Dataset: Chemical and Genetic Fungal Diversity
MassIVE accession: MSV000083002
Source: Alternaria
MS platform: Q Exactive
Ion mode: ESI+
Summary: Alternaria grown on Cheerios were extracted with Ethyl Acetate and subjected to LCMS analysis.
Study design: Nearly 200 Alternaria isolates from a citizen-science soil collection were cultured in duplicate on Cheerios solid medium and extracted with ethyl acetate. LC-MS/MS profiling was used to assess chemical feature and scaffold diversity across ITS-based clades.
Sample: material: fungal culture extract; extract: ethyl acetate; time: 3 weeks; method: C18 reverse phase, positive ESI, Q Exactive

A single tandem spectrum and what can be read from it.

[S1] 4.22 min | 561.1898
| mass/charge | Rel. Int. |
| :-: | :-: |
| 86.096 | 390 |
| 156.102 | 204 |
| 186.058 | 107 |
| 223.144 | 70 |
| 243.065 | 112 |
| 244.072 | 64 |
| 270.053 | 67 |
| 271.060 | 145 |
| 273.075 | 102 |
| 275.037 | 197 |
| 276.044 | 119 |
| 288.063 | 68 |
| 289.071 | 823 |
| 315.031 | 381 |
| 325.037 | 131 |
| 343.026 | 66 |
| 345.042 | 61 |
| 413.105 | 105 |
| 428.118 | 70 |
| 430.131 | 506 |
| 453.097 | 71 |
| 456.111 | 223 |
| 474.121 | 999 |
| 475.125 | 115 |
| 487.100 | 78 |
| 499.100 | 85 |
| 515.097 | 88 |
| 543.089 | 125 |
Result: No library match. Formula candidates: C21H34N2NaO14+ (score 0.11, explains 79%). By mass alone: 156.102 C8H14NO2+, 86.096 C5H12N+. Often a marker: 86.096 (leucine or isoleucine immonium); isomers are possible.
